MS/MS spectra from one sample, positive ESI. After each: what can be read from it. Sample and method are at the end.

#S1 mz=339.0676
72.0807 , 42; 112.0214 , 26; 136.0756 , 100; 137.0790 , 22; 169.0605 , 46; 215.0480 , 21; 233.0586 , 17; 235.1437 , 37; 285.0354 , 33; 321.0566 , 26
Ion formula probably C13H16NaO9+. Another ion of the same compound would help confirm this. Much of the strong signal is not assigned to this ion. It comes off at 79 s.

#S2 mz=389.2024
83.0602 , 14 "C4H7N2+"; 84.0443 , 64 "C4H6NO+"; 84.0807 , 21 "C5H10N+"; 86.0963 , 100 "C5H12N+"; 102.0548 , 17 "C4H8NO2+"; 130.0497 , 32 "C5H8NO3+"; 131.1178 , 13 "C6H15N2O+"; 147.0762 , 28 "C5H11N2O3+"; 148.0601 , 14 "C5H10NO4+"; 242.1494 , 27 "C11H20N3O3+ loss of C5H9NO4"
[M+H]+ of C16H28N4O7; a weak lead is Leu-Glu-Gln, CC(C)CC(N)C(=O)NC(CCC(=O)O)C(=O)NC(CCC(N)=O)C(=O)O or something close to it. It comes off at 79 s.
Possible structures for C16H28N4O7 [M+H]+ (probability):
Leu-Glu-Gln, CC(C)CC(N)C(=O)NC(CCC(=O)O)C(=O)NC(CCC(N)=O)C(=O)O (0.07)
Glu-Ile-Gln, CCC(C)C(NC(=O)C(N)CCC(=O)O)C(=O)NC(CCC(N)=O)C(=O)O (0.03)
not listed (0.90)

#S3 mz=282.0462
58.9952 , 21 "C2H3S+"; 101.0054 , 31 "C4H5OS+ loss of C5H11NO4S"; 112.0214 , 22 "C5H6NS+ loss of C4H10O5S"; 115.0211 , 53 "C5H7OS+ loss of C4H9NO4S"; 122.0269 , 100 "C3H8NO2S+ loss of C6H8O3S"; 158.0269 , 40 "C6H8NO2S+ loss of C3H8O3S"; 228.0144 , 36 "C9H10NO2S2+ loss of 3 H2O"; 246.0246 , 29 "C9H12NO3S2+ loss of 2 H2O"; 264.0353 , 71 "C9H14NO4S2+ loss of H2O"; 282.0459 , 42 "C9H16NO5S2+ (precursor)"
Ion formula probably C9H16NO5S2+. Likely class: Carboxylic acids and derivatives. It comes off at 79 s.

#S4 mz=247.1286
55.0545 , 6 "C4H7+ loss of C6H12N2O5"; 72.0807 , 100 "C4H10N+ valine immonium"; 84.0443 , 65 "C4H6NO+ loss of C6H13NO4"; 118.0861 , 53 "C5H12NO2+ (*NC(C(=O)O)C(C)C)"; 130.0497 , 10 "C5H8NO3+ (*C(=O)CCC(N)C(=O)O)"; 184.0967 , 19 "C9H14NO3+ loss of CH5NO2"; 230.1019 , 10 "C10H16NO5+ loss of NH3"; 247.1287 , 22 "C10H19N2O5+ (precursor)"
[M+H]+ of C10H18N2O5, probably gamma-glutamylvaline, CC(C)C(NC(=O)CCC(N)C(=O)O)C(=O)O. It comes off at 79 s.
Possible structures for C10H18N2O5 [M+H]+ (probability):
gamma-glutamylvaline, CC(C)C(NC(=O)CCC(N)C(=O)O)C(=O)O (0.71)
2-amino-5-[[(1S)-1-carboxybutyl]amino]-5-oxopentanoic acid, CCCC(NC(=O)CCC(N)C(=O)O)C(=O)O (0.04)
not listed (0.25)

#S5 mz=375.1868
72.0807 , 79 "C4H10N+"; 83.0602 , 48 "C4H7N2+"; 84.0443 , 100 "C4H6NO+"; 84.0807 , 23 "C5H10N+"; 86.0963 , 83 "C5H12N+"; 118.0862 , 32 "C5H12NO2+"; 134.0448 , 22 "C4H8NO4+"; 147.0765 , 18 "C5H11N2O3+"; 200.1392 , 24 "C9H18N3O2+ loss of C6H9NO5"; 357.1756 , 38 "C15H25N4O6+ loss of H2O"
[M+H]+ of C15H26N4O7; a weak lead is Leu-Asp-Gln, CC(C)CC(N)C(=O)NC(CC(=O)O)C(=O)NC(CCC(N)=O)C(=O)O or something close to it. Likely class: Polypeptides. It comes off at 80 s.
Possible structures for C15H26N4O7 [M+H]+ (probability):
Leu-Asp-Gln, CC(C)CC(N)C(=O)NC(CC(=O)O)C(=O)NC(CCC(N)=O)C(=O)O (0.16)
not listed (0.84)

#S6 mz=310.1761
70.0651 , 100 "C4H8N+"; 72.0807 , 5 "C4H10N+"; 98.0599 , 14 "C5H8NO+"; 116.0705 , 17 "C5H10NO2+ loss of C10H14N2O2"; 126.0548 , 10 "C6H8NO2+ loss of C9H16N2O2"; 195.1126 , 8 "C10H15N2O2+ loss of C5H9NO2"; 213.1230 , 46 "C10H17N2O3+ loss of C5H7NO"; 310.1754 , 33 "C15H24N3O4+ (precursor)"
[M+H]+ of C15H23N3O4; probably Pro-Pro-Pro, O=C(O)C1CCCN1C(=O)C1CCCN1C(=O)C1CCCN1 or a near isomer. Likely class: Polypeptides. It comes off at 80 s.
Possible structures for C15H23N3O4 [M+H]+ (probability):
Pro-Pro-Pro, O=C(O)C1CCCN1C(=O)C1CCCN1C(=O)C1CCCN1 (0.79)
not listed (0.21)

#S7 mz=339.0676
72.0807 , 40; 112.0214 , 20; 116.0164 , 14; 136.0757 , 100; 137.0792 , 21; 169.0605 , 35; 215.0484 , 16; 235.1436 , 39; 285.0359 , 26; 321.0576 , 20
Ion formula probably C13H16NaO9+. Another ion of the same compound would help confirm this. Much of the strong signal is not assigned to this ion. It comes off at 82 s.

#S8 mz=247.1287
55.0545 , 6 "C4H7+ loss of C6H12N2O5"; 72.0807 , 100 "C4H10N+ valine immonium"; 84.0443 , 60 "C4H6NO+ loss of C6H13NO4"; 118.0861 , 66 "C5H12NO2+ (*NC(C(=O)O)C(C)C)"; 130.0498 , 13 "C5H8NO3+ (*C(=O)CCC(N)C(=O)O)"; 156.1018 , 5 "C8H14NO2+ loss of C2H5NO3"; 184.0967 , 20 "C9H14NO3+ loss of CH5NO2"; 230.1020 , 12 "C10H16NO5+ loss of NH3"; 247.1284 , 24 "C10H19N2O5+ (precursor)"
[M+H]+ of C10H18N2O5, probably gamma-glutamylvaline, CC(C)C(NC(=O)CCC(N)C(=O)O)C(=O)O. It comes off at 83 s.
Possible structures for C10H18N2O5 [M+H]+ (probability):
gamma-glutamylvaline, CC(C)C(NC(=O)CCC(N)C(=O)O)C(=O)O (0.71)
2-amino-5-[[(1S)-1-carboxybutyl]amino]-5-oxopentanoic acid, CCCC(NC(=O)CCC(N)C(=O)O)C(=O)O (0.04)
not listed (0.25)

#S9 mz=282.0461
58.9952 , 30 "C2H3S+"; 101.0055 , 41 "C4H5OS+ loss of C5H11NO4S"; 115.0211 , 60 "C5H7OS+ loss of C4H9NO4S"; 122.0269 , 100 "C3H8NO2S+ loss of C6H8O3S"; 136.0617 , 30; 150.0774 , 33; 158.0269 , 47 "C6H8NO2S+ loss of C3H8O3S"; 228.0146 , 43 "C9H10NO2S2+ loss of 3 H2O"; 264.0353 , 73 "C9H14NO4S2+ loss of H2O"; 282.0460 , 43 "C9H16NO5S2+ (precursor)"
Ion formula probably C9H16NO5S2+. Likely class: Carboxylic acids and derivatives. It comes off at 83 s.

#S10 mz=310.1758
70.0651 , 100 "C4H8N+"; 98.0599 , 13 "C5H8NO+"; 116.0705 , 19 "C5H10NO2+ loss of C10H14N2O2"; 120.0808 , 19 "C8H10N+ loss of C7H14N2O4"; 126.0549 , 14 "C6H8NO2+ loss of C9H16N2O2"; 195.1127 , 10 "C10H15N2O2+ loss of C5H9NO2"; 213.1231 , 51 "C10H17N2O3+ loss of C5H7NO"; 310.1755 , 42 "C15H24N3O4+ (precursor)"
[M+H]+ of C15H23N3O4; probably Pro-Pro-Pro, O=C(O)C1CCCN1C(=O)C1CCCN1C(=O)C1CCCN1 or a near isomer. Likely class: Polypeptides. It comes off at 84 s.
Possible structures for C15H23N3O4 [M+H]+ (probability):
Pro-Pro-Pro, O=C(O)C1CCCN1C(=O)C1CCCN1C(=O)C1CCCN1 (0.78)
not listed (0.22)

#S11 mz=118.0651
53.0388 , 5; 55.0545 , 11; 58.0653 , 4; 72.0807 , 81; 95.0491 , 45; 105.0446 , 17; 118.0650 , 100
The ion is C8H8N+. Much of the strong signal is not assigned to this ion. It comes off at 84 s.

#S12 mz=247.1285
55.0544 , 7 "C4H7+ loss of C6H12N2O5"; 72.0807 , 100 "C4H10N+ valine immonium"; 84.0443 , 62 "C4H6NO+ loss of C6H13NO4"; 118.0861 , 59 "C5H12NO2+ (*NC(C(=O)O)C(C)C)"; 130.0498 , 13 "C5H8NO3+ (*C(=O)CCC(N)C(=O)O)"; 156.1018 , 4 "C8H14NO2+ loss of C2H5NO3"; 184.0967 , 19 "C9H14NO3+ loss of CH5NO2"; 230.1018 , 13 "C10H16NO5+ loss of NH3"; 247.1285 , 25 "C10H19N2O5+ (precursor)"
[M+H]+ of C10H18N2O5, probably gamma-glutamylvaline, CC(C)C(NC(=O)CCC(N)C(=O)O)C(=O)O. Likely class: Carboxylic acids and derivatives. It comes off at 87 s.
Possible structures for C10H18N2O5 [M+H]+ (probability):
gamma-glutamylvaline, CC(C)C(NC(=O)CCC(N)C(=O)O)C(=O)O (0.71)
2-amino-5-[[(1S)-1-carboxybutyl]amino]-5-oxopentanoic acid, CCCC(NC(=O)CCC(N)C(=O)O)C(=O)O (0.04)
not listed (0.25)

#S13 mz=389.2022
83.0602 , 46 "C4H7N2+"; 84.0443 , 100 "C4H6NO+"; 84.0807 , 22 "C5H10N+"; 86.0963 , 86 "C5H12N+"; 102.0549 , 27 "C4H8NO2+"; 130.0498 , 22 "C5H8NO3+"; 148.0603 , 52 "C5H10NO4+"; 196.1442 , 41 "C10H18N3O+ loss of C6H11NO6"; 197.1281 , 31 "C10H17N2O2+ loss of C6H12N2O5"; 371.1914 , 38 "C16H27N4O6+ loss of H2O"
[M+H]+ of C16H28N4O7; a weak lead is Gln-Leu-Glu, CC(C)CC(NC(=O)C(N)CCC(N)=O)C(=O)NC(CCC(=O)O)C(=O)O or something close to it. It comes off at 87 s.
Possible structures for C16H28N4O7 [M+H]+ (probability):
Gln-Leu-Glu, CC(C)CC(NC(=O)C(N)CCC(N)=O)C(=O)NC(CCC(=O)O)C(=O)O (0.41)
Gln-Ile-Glu, CCC(C)C(NC(=O)C(N)CCC(N)=O)C(=O)NC(CCC(=O)O)C(=O)O (0.04)
not listed (0.55)

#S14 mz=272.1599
70.0651 , 100 "C4H8N+"; 72.0808 , 8 "C4H10N+"; 127.0864 , 43 "C6H11N2O+ loss of C6H11NO3"; 155.0813 , 32 "C7H11N2O2+ loss of C5H11NO2"; 215.1385 , 10 "C10H19N2O3+ loss of C2H3NO"; 272.1590 , 10 "C12H22N3O4+ (precursor)"
[M+H]+ of C12H21N3O4; a weak lead is Gly-Pro-Val, CC(C)C(NC(=O)C1CCCN1C(=O)CN)C(=O)O or something close to it. Likely class: Polypeptides. It comes off at 90 s.
Possible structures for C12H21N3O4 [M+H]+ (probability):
Gly-Pro-Val, CC(C)C(NC(=O)C1CCCN1C(=O)CN)C(=O)O (0.68)
not listed (0.32)

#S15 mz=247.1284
55.0545 , 6 "C4H7+ loss of C6H12N2O5"; 72.0807 , 100 "C4H10N+ valine immonium"; 84.0443 , 67 "C4H6NO+ loss of C6H13NO4"; 118.0861 , 55 "C5H12NO2+ (*NC(C(=O)O)C(C)C)"; 130.0498 , 12 "C5H8NO3+ (*C(=O)CCC(N)C(=O)O)"; 156.1021 , 5 "C8H14NO2+ loss of C2H5NO3"; 184.0966 , 18 "C9H14NO3+ loss of CH5NO2"; 230.1020 , 12 "C10H16NO5+ loss of NH3"; 247.1283 , 21 "C10H19N2O5+ (precursor)"
[M+H]+ of C10H18N2O5, probably gamma-glutamylvaline, CC(C)C(NC(=O)CCC(N)C(=O)O)C(=O)O. Likely class: Carboxylic acids and derivatives. It comes off at 90 s.
Possible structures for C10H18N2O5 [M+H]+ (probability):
gamma-glutamylvaline, CC(C)C(NC(=O)CCC(N)C(=O)O)C(=O)O (0.71)
2-amino-5-[[(1S)-1-carboxybutyl]amino]-5-oxopentanoic acid, CCCC(NC(=O)CCC(N)C(=O)O)C(=O)O (0.04)
not listed (0.25)

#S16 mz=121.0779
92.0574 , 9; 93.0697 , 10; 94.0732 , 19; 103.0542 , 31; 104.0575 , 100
No confident match or formula. It comes off at 91 s.

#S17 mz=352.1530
74.0599 , 67 "C3H8NO+"; 84.0443 , 24 "C4H6NO+"; 104.0527 , 24 "C4H10NS+"; 110.0711 , 26 "C5H8N3+"; 112.0757 , 32 "C6H10NO+"; 130.0862 , 100 "C6H12NO2+"; 150.0582 , 26 "C5H12NO2S+"; 157.0970 , 24 "C7H13N2O2+ loss of C6H13NO4S"; 175.1076 , 53 "C7H15N2O3+ loss of C6H11NO3S"; 203.1023 , 77 "C8H15N2O4+ loss of C5H11NO2S"
[M+H]+ of C13H25N3O6S; probably Thr-Thr-Met, CSCCC(NC(=O)C(NC(=O)C(N)C(C)O)C(C)O)C(=O)O or a near isomer. It comes off at 91 s.
Possible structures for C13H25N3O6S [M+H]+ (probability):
Thr-Thr-Met, CSCCC(NC(=O)C(NC(=O)C(N)C(C)O)C(C)O)C(=O)O (0.71)
not listed (0.29)

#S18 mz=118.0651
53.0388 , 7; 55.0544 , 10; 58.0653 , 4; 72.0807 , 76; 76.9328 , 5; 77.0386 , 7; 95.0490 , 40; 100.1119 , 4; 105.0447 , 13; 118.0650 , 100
The ion is C8H8N+. Much of the strong signal is not assigned to this ion. It comes off at 92 s.

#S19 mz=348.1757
60.0445 , 21 "C2H6NO+"; 74.0599 , 27 "C3H8NO+"; 84.0443 , 18 "C4H6NO+"; 86.0963 , 93 "C5H12N+"; 87.0551 , 16 "C3H7N2O+"; 128.1069 , 11 "C7H14NO+"; 148.0602 , 26 "C5H10NO4+"; 173.1283 , 100 "C8H17N2O2+ loss of C6H9NO5"; 187.1438 , 21 "C9H19N2O2+ loss of C5H7NO5"; 201.1231 , 40 "C9H17N2O3+ loss of C5H9NO4"
Ion C14H26N3O7+, likely [M+H]+ of C14H25N3O7; structure open. It comes off at 93 s.
Possible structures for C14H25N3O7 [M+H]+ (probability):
Leu-Ser-Glu, CC(C)CC(N)C(=O)NC(CO)C(=O)NC(CCC(=O)O)C(=O)O (0.17)
not listed (0.83)

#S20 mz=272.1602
70.0651 , 100 "C4H8N+"; 72.0807 , 5 "C4H10N+"; 116.0705 , 6 "C5H10NO2+ loss of C7H12N2O2"; 127.0865 , 42 "C6H11N2O+ loss of C6H11NO3"; 155.0813 , 28 "C7H11N2O2+ loss of C5H11NO2"; 215.1386 , 10 "C10H19N2O3+ loss of C2H3NO"; 272.1600 , 11 "C12H22N3O4+ (precursor)"
[M+H]+ of C12H21N3O4; a weak lead is Gly-Pro-Val, CC(C)C(NC(=O)C1CCCN1C(=O)CN)C(=O)O or something close to it. Likely class: Polypeptides. It comes off at 94 s.
Possible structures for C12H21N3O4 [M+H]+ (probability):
Gly-Pro-Val, CC(C)C(NC(=O)C1CCCN1C(=O)CN)C(=O)O (0.68)
not listed (0.32)

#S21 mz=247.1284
55.0544 , 6 "C4H7+ loss of C6H12N2O5"; 72.0807 , 100 "C4H10N+ valine immonium"; 84.0443 , 62 "C4H6NO+ loss of C6H13NO4"; 86.0963 , 5 "C5H12N+ loss of C5H7NO5"; 118.0861 , 55 "C5H12NO2+ (*NC(C(=O)O)C(C)C)"; 130.0497 , 11 "C5H8NO3+ (*C(=O)CCC(N)C(=O)O)"; 156.1017 , 5 "C8H14NO2+ loss of C2H5NO3"; 184.0966 , 20 "C9H14NO3+ loss of CH5NO2"; 230.1018 , 12 "C10H16NO5+ loss of NH3"; 247.1282 , 22 "C10H19N2O5+ (precursor)"
[M+H]+ of C10H18N2O5, probably gamma-glutamylvaline, CC(C)C(NC(=O)CCC(N)C(=O)O)C(=O)O. Likely class: Carboxylic acids and derivatives. It comes off at 94 s.
Possible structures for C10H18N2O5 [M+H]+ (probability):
gamma-glutamylvaline, CC(C)C(NC(=O)CCC(N)C(=O)O)C(=O)O (0.70)
2-amino-5-[[(1S)-1-carboxybutyl]amino]-5-oxopentanoic acid, CCCC(NC(=O)CCC(N)C(=O)O)C(=O)O (0.04)
not listed (0.26)

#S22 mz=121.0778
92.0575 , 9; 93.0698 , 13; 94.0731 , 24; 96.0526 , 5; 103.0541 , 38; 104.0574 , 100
Fragments with one fitting formula: 93.0698 C7H9+. It comes off at 94 s.

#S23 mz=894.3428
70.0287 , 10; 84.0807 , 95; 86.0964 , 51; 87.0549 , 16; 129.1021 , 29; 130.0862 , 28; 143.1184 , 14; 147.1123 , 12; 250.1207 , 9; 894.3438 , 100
Fragments with one fitting formula: 147.1123 C6H15N2O2+, 143.1184 C7H15N2O+, 130.0862 C6H12NO2+, 129.1021 C6H13N2O+, 87.0549 C3H7N2O+, 86.0964 C5H12N+, 84.0807 C5H10N+, 70.0287 C3H4NO+. Often a marker: 86.0964 (leucine or isoleucine immonium), 84.0807 (lysine or pipecolate immonium); isomers are possible. It comes off at 95 s.

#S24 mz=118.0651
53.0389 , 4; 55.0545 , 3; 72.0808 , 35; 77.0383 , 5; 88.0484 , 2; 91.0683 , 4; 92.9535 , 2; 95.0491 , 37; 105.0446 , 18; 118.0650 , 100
The ion is C8H8N+. This scan alone may not settle the call. It comes off at 95 s.

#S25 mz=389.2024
83.0603 , 46 "C4H7N2+"; 84.0443 , 95 "C4H6NO+"; 84.0807 , 100 "C5H10N+"; 86.0964 , 67 "C5H12N+"; 102.0548 , 28 "C4H8NO2+"; 148.0603 , 55 "C5H10NO4+"; 196.1445 , 38 "C10H18N3O+ loss of C6H11NO6"; 197.1283 , 34 "C10H17N2O2+ loss of C6H12N2O5"; 260.1962 , 32 "C12H26N3O3+ loss of C4H3NO4"; 371.1912 , 34 "C16H27N4O6+ loss of H2O"
[M+H]+ of C16H28N4O7; a weak lead is Gln-Leu-Glu, CC(C)CC(NC(=O)C(N)CCC(N)=O)C(=O)NC(CCC(=O)O)C(=O)O or something close to it. It comes off at 96 s.
Possible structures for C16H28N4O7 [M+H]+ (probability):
Gln-Leu-Glu, CC(C)CC(NC(=O)C(N)CCC(N)=O)C(=O)NC(CCC(=O)O)C(=O)O (0.41)
Gln-Ile-Glu, CCC(C)C(NC(=O)C(N)CCC(N)=O)C(=O)NC(CCC(=O)O)C(=O)O (0.04)
not listed (0.55)

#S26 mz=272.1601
70.0651 , 100 "C4H8N+"; 72.0807 , 7 "C4H10N+"; 116.0707 , 8 "C5H10NO2+ loss of C7H12N2O2"; 127.0865 , 40 "C6H11N2O+ loss of C6H11NO3"; 155.0813 , 31 "C7H11N2O2+ loss of C5H11NO2"; 173.0921 , 5 "C7H13N2O3+ loss of C5H9NO"; 215.1386 , 11 "C10H19N2O3+ loss of C2H3NO"; 272.1602 , 11 "C12H22N3O4+ (precursor)"
[M+H]+ of C12H21N3O4; a weak lead is Gly-Pro-Val, CC(C)C(NC(=O)C1CCCN1C(=O)CN)C(=O)O or something close to it. Likely class: Polypeptides. It comes off at 97 s.
Possible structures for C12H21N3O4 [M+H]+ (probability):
Gly-Pro-Val, CC(C)C(NC(=O)C1CCCN1C(=O)CN)C(=O)O (0.68)
not listed (0.32)

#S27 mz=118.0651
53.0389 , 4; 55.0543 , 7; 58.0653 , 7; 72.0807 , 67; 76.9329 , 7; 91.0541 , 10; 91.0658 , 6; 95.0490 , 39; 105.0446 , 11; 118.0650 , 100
Ion formula probably C8H8N+. It comes off at 99 s.

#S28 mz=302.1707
60.0445 , 12 "C2H6NO+"; 70.0651 , 100 "C4H8N+"; 72.0807 , 14 "C4H10N+"; 116.0706 , 7 "C5H10NO2+ loss of C8H14N2O3"; 157.0970 , 22 "C7H13N2O2+ loss of C6H11NO3"; 185.0918 , 21 "C8H13N2O3+ loss of C5H11NO2"; 215.1387 , 31 "C10H19N2O3+ loss of C3H5NO2"; 302.1703 , 18 "C13H24N3O5+ (precursor)"
[M+H]+ of C13H23N3O5; probably Ser-Pro-Val, CC(C)C(NC(=O)C1CCCN1C(=O)C(N)CO)C(=O)O or a near isomer. Likely class: Carboxylic acids and derivatives. It comes off at 99 s.
Possible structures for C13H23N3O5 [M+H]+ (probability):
Ser-Pro-Val, CC(C)C(NC(=O)C1CCCN1C(=O)C(N)CO)C(=O)O (0.73)
not listed (0.27)

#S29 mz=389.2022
83.0602 , 57 "C4H7N2+"; 84.0443 , 100 "C4H6NO+"; 84.0807 , 32 "C5H10N+"; 86.0963 , 81 "C5H12N+"; 102.0549 , 27 "C4H8NO2+"; 130.0498 , 21 "C5H8NO3+"; 148.0602 , 55 "C5H10NO4+"; 196.1443 , 44 "C10H18N3O+ loss of C6H11NO6"; 197.1283 , 32 "C10H17N2O2+ loss of C6H12N2O5"; 371.1909 , 34 "C16H27N4O6+ loss of H2O"
[M+H]+ of C16H28N4O7; a weak lead is Gln-Leu-Glu, CC(C)CC(NC(=O)C(N)CCC(N)=O)C(=O)NC(CCC(=O)O)C(=O)O or something close to it. It comes off at 100 s.
Possible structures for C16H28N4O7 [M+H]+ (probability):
Gln-Leu-Glu, CC(C)CC(NC(=O)C(N)CCC(N)=O)C(=O)NC(CCC(=O)O)C(=O)O (0.41)
Gln-Ile-Glu, CCC(C)C(NC(=O)C(N)CCC(N)=O)C(=O)NC(CCC(=O)O)C(=O)O (0.04)
not listed (0.55)

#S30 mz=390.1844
83.0602 , 20 "C4H7N2+"; 84.0443 , 67 "C4H6NO+"; 84.0806 , 13 "C5H10N+"; 86.0963 , 100 "C5H12N+"; 102.0548 , 29 "C4H8NO2+"; 130.0497 , 16 "C5H8NO3+"; 148.0602 , 37 "C5H10NO4+"; 197.1282 , 17 "C10H17N2O2+ loss of C6H11NO6"; 215.1387 , 24 "C10H19N2O3+ loss of C6H9NO5"; 243.1331 , 25 "C11H19N2O4+ loss of C5H9NO4"
[M+H]+ of C16H27N3O8; a weak lead is Leu-Glu-Glu, CC(C)CC(N)C(=O)NC(CCC(=O)O)C(=O)NC(CCC(=O)O)C(=O)O or something close to it. Likely class: Polypeptides. It comes off at 102 s.
Possible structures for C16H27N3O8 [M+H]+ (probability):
Leu-Glu-Glu, CC(C)CC(N)C(=O)NC(CCC(=O)O)C(=O)NC(CCC(=O)O)C(=O)O (0.40)
Ile-Glu-Glu, CCC(C)C(N)C(=O)NC(CCC(=O)O)C(=O)NC(CCC(=O)O)C(=O)O (0.06)
not listed (0.54)

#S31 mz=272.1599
70.0651 , 100 "C4H8N+"; 72.0808 , 8 "C4H10N+"; 86.0963 , 10 "C5H12N+ loss of C7H10N2O4"; 116.0706 , 8 "C5H10NO2+ loss of C7H12N2O2"; 127.0865 , 42 "C6H11N2O+ loss of C6H11NO3"; 155.0813 , 33 "C7H11N2O2+ loss of C5H11NO2"; 173.0926 , 7 "C7H13N2O3+ loss of C5H9NO"; 215.1384 , 12 "C10H19N2O3+ loss of C2H3NO"; 272.1594 , 14 "C12H22N3O4+ (precursor)"
[M+H]+ of C12H21N3O4; a weak lead is Gly-Pro-Val, CC(C)C(NC(=O)C1CCCN1C(=O)CN)C(=O)O or something close to it. Likely class: Polypeptides. It comes off at 103 s.
Possible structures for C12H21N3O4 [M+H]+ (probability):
Gly-Pro-Val, CC(C)C(NC(=O)C1CCCN1C(=O)CN)C(=O)O (0.67)
not listed (0.33)

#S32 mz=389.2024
83.0602 , 57 "C4H7N2+"; 84.0443 , 100 "C4H6NO+"; 84.0807 , 28 "C5H10N+"; 86.0963 , 81 "C5H12N+"; 102.0549 , 28 "C4H8NO2+"; 130.0499 , 21 "C5H8NO3+"; 148.0603 , 68 "C5H10NO4+"; 196.1443 , 53 "C10H18N3O+ loss of C6H11NO6"; 197.1283 , 39 "C10H17N2O2+ loss of C6H12N2O5"; 371.1918 , 41 "C16H27N4O6+ loss of H2O"
[M+H]+ of C16H28N4O7; a weak lead is Gln-Leu-Glu, CC(C)CC(NC(=O)C(N)CCC(N)=O)C(=O)NC(CCC(=O)O)C(=O)O or something close to it. It comes off at 103 s.
Possible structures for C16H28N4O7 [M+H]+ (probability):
Gln-Leu-Glu, CC(C)CC(NC(=O)C(N)CCC(N)=O)C(=O)NC(CCC(=O)O)C(=O)O (0.41)
Gln-Ile-Glu, CCC(C)C(NC(=O)C(N)CCC(N)=O)C(=O)NC(CCC(=O)O)C(=O)O (0.04)
not listed (0.55)

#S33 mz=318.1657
72.0807 , 28 "C4H10N+"; 84.0442 , 14 "C4H6NO+"; 86.0963 , 100 "C5H12N+"; 102.0548 , 6 "C4H8NO2+"; 130.0498 , 6 "C5H8NO3+ loss of C8H16N2O3"; 143.1178 , 32 "C7H15N2O+ loss of C6H9NO5"; 148.0603 , 19 "C5H10NO4+ loss of C8H14N2O2"; 171.1126 , 11 "C8H15N2O2+ loss of C5H9NO4"; 185.1647 , 21 "C10H21N2O+ loss of C3H3NO5"; 213.1595 , 12 "C11H21N2O2+ loss of C2H3NO4"
[M+H]+ of C13H23N3O6; a weak lead is Leu-Gly-Glu, CC(C)CC(N)C(=O)NCC(=O)NC(CCC(=O)O)C(=O)O or something close to it. Likely class: Polypeptides. It comes off at 104 s.

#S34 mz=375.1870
70.0650 , 13 "C4H8N+"; 72.0807 , 25 "C4H10N+"; 84.0442 , 18 "C4H6NO+"; 84.0807 , 24 "C5H10N+"; 86.0963 , 100 "C5H12N+"; 129.1019 , 10 "C6H13N2O+"; 141.1018 , 9 "C7H13N2O+"; 155.1177 , 17 "C8H15N2O+"; 200.1390 , 49 "C9H18N3O2+ loss of C6H9NO5"; 228.1342 , 24 "C10H18N3O3+ loss of C5H9NO4"
[M+H]+ of C15H26N4O7; a weak lead is Leu-Asn-Glu, CC(C)CC(N)C(=O)NC(CC(N)=O)C(=O)NC(CCC(=O)O)C(=O)O or something close to it. Likely class: Polypeptides. It comes off at 104 s.

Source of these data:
Sample origin: Mus musculus
Acquired on: Q Exactive
Study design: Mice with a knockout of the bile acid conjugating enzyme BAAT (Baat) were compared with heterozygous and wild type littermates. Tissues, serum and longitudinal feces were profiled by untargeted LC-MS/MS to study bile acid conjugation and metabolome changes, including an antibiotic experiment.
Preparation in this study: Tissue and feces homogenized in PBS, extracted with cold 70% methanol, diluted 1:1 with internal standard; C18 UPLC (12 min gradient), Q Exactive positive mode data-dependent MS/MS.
Material: cecum
Extract: 70% methanol
Title: BAAT knockout mouse metabolome
Keywords: Mouse, bile acid, BAAT
